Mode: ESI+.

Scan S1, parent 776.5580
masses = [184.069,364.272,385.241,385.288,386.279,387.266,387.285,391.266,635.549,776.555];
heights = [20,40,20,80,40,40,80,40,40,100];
label = ["","","","","C21H41NO3P+","","","","C40H76O3P+ (loss of C5H3NO4)","C45H79NO7P+ precursor"]
Assignment: Ion formula probably C45H79NO7P+. The spectrum may be mixed. Retention 107 s.

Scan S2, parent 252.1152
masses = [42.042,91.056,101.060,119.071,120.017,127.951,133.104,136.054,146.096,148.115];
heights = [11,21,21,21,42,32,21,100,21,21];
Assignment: No confident formula. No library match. Retention 110 s.

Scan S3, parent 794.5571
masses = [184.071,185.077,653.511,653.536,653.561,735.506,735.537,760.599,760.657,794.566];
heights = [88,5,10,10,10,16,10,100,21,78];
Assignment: Ion formula probably C43H82NNaO8P+. This ion alone may not settle the call. Retention 123 s.

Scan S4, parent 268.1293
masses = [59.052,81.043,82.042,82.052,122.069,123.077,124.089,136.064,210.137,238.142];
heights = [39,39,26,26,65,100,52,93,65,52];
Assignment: Formula candidates: C12H18N3O4+ (score 0.67, explains 61%). Top candidate: [M+H]+ of C12H17N3O4. Under C12H18N3O4+: fragment formulas: 123.077 C3H11N2O3+, 81.043 C4H5N2+. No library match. Retention 105 s.

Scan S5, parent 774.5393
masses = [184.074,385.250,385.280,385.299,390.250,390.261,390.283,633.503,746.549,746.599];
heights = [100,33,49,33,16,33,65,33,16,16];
label = ["","","","","","","","","C44H77NO6P+ (loss of CO)",""]
Assignment: Ion formula probably C45H77NO7P+. The spectrum may be mixed. Retention 108 s.

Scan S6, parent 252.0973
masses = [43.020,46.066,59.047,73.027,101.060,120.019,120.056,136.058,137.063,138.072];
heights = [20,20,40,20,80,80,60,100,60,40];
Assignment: Mass differences fit C5H8O4 to 120.056. Small ions: 46.066 C2H8N+. No confident formula. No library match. The spectrum may be mixed. Retention 94 s.

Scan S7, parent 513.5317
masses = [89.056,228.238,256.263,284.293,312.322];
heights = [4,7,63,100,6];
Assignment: Formula candidates: C32H69N2O2+ (score 0.13, explains 51%). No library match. Retention 97 s.

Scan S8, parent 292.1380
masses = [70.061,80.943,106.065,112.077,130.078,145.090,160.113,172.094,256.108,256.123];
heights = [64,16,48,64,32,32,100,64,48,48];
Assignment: Small ions: 106.065 C7H8N+. No confident formula. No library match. The spectrum may be mixed. Retention 122 s.

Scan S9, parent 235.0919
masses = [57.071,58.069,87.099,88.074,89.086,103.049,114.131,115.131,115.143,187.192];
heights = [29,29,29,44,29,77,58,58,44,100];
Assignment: Mass differences fit C5H8O4 to 103.049. Small ions: 103.049 C3H7N2O2+, 57.071 C4H9+. No confident formula. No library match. The spectrum may be mixed. Retention 122 s.

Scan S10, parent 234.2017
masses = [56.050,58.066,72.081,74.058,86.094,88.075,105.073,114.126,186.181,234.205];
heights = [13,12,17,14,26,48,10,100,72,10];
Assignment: Small ions: 72.081 C4H10N+, 58.066 C3H8N+. No confident formula. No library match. Retention 127 s.

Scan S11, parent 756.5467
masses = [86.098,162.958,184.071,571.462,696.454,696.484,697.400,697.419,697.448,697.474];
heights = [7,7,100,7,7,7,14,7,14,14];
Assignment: The ion is C42H79NO8P+. This scan alone may not settle the call. Retention 123 s.

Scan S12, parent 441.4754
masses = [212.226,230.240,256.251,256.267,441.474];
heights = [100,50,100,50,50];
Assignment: The ion is C28H61N2O+. This scan alone may not settle the call. The spectrum may be mixed. Retention 112 s.

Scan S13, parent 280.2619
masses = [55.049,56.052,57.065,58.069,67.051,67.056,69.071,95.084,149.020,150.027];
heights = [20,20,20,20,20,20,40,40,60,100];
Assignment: Small ions: 69.071 C5H9+. No confident formula. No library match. Retention 113 s.

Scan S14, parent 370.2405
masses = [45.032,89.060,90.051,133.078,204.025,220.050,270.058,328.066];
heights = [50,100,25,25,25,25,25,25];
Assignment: Small ions: 89.060 C4H9O2+, 45.032 C2H5O+. Formula candidates: C20H36NO3S+ (score 0.18, explains 47%). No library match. The spectrum may be mixed. Retention 98 s.

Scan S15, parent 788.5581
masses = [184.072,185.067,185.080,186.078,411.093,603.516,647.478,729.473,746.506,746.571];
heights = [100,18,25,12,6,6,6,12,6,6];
label = ["C5H15NO4P+","","C9H13O4+","","","","C39H68O5P+ (loss of C7H11NO2)","","C43H73NO7P+ (loss of C3H6)",""]
Assignment: Ion formula probably C46H79NO7P+. This ion alone may not settle the call. The spectrum may be mixed. Retention 104 s.

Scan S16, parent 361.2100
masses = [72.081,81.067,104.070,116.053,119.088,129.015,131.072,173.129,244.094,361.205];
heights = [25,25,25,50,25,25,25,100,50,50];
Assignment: Small ions: 104.070 C4H10NO2+, 72.081 C4H10N+. No confident formula. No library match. The spectrum may be mixed. Retention 107 s.

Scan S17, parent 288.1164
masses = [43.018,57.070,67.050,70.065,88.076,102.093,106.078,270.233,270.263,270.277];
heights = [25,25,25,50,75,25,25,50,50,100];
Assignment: Small ions: 102.093 C5H12NO+, 88.076 C4H10NO+, 70.065 C4H8N+, 57.070 C4H9+, 43.018 C2H3O+. No confident formula. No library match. Retention 93 s.

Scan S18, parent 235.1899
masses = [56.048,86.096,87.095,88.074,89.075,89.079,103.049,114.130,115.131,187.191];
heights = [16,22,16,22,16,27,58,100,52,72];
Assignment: Small ions: 86.096 C5H12N+, 56.048 C3H6N+. No confident formula. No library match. Retention 127 s.

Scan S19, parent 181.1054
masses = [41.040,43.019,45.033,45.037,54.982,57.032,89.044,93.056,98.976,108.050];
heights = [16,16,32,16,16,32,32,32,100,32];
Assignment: Small ions: 45.033 C2H5O+. No confident formula. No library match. The spectrum may be mixed. Retention 91 s.

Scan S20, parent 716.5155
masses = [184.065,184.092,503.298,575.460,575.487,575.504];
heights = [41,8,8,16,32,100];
label = ["","","","C36H64O3P+ (loss of C3H11NO5)","","C37H67O4+ (loss of C2H8NO4P)"]
Assignment: Ion formula probably C39H75NO8P+. Retention 114 s.

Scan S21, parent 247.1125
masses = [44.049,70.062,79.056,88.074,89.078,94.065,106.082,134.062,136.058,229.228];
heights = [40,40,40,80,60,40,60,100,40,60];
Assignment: Small ions: 79.056 C6H7+, 44.049 C2H6N+. No confident formula. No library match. Retention 98 s.

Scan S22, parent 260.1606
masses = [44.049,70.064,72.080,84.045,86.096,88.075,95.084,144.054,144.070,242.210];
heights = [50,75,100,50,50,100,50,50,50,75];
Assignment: Small ions: 88.075 C4H10NO+, 86.096 C5H12N+, 84.045 C4H6NO+, 72.080 C4H10N+, 70.064 C4H8N+, 44.049 C2H6N+. No confident formula. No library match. The spectrum may be mixed. Retention 106 s.

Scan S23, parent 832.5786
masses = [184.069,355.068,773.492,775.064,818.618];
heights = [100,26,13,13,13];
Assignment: Ion formula probably C48H83NO8P+. This scan alone may not settle the call. Retention 112 s.

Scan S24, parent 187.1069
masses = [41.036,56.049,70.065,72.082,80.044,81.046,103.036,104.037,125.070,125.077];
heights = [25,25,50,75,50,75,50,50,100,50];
label = ["","C3H6N+ (loss of C5H9NO3)","C4H8N+ (loss of C4H7NO3)","","","C4H5N2+ (loss of C4H10O3)","","","C6H9N2O+ (loss of C2H6O2)",""]
Assignment: Ion formula probably C8H15N2O3+. This scan alone may not settle the call. The spectrum may be mixed. Retention 90 s.

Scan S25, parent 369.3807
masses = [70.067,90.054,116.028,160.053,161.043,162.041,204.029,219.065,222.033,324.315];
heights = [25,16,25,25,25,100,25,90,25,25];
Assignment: Small ions: 90.054 C3H8NO2+. No confident formula. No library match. Retention 117 s.

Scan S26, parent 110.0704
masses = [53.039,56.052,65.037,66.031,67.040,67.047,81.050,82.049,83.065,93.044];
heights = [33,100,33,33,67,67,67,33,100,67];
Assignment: Likely formula C5H7N3 ([M+H]+, ion C5H8N3+). Much of the strong signal is not assigned to this ion. Retention 102 s.

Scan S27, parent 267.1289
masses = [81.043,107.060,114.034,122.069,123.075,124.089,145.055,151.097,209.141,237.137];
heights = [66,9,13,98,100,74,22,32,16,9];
label = ["C4H5N2+ (loss of C8H14N2OS)","C6H7N2+ (loss of C6H12N2OS)","","","","","C4H9N4S+ (loss of C8H10O)","C7H11N4+ (loss of C5H8OS)","C10H17N4O+ (loss of C2H2S)",""]
Assignment: Ion formula probably C12H19N4OS+. Retention 123 s.

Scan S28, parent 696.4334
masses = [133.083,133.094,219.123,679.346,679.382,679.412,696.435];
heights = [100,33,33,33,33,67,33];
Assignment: Ion formula probably C30H66NO16+. Retention 92 s.

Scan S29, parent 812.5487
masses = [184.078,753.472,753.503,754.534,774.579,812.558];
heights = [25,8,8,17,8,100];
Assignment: Ion formula probably C46H80NNaO7P+. This ion alone may not settle the call. The spectrum may be mixed. Retention 108 s.

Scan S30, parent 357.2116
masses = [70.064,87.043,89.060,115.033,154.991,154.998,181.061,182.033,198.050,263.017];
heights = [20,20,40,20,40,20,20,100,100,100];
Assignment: Small ions: 89.060 C4H9O2+, 87.043 C4H7O2+, 70.064 C4H8N+. No confident formula. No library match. Retention 117 s.

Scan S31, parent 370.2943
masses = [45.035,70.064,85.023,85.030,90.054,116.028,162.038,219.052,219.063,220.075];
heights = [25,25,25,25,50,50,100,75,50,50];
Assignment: Small ions: 90.054 C3H8NO2+, 70.064 C4H8N+. No confident formula. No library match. Retention 129 s.

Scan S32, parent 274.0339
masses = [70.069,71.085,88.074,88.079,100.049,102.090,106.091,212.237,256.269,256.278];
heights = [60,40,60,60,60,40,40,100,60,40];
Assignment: Small ions: 71.085 C5H11+. No confident formula. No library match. Retention 129 s.

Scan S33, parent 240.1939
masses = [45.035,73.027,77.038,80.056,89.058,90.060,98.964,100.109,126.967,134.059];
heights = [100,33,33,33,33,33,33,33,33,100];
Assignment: Ion formula probably C12H27NNaO2+. This ion alone may not settle the call. Much of the strong signal is not assigned to this ion. The spectrum may be mixed. Retention 93 s.

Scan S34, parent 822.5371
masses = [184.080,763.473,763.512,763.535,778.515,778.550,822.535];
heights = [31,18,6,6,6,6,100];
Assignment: Ion formula probably C44H82KNO8P+. This ion alone may not settle the call. Retention 120 s.

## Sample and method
Species: Homo sapiens
Instrument: ABI Sciex 6600 TripleTOF
This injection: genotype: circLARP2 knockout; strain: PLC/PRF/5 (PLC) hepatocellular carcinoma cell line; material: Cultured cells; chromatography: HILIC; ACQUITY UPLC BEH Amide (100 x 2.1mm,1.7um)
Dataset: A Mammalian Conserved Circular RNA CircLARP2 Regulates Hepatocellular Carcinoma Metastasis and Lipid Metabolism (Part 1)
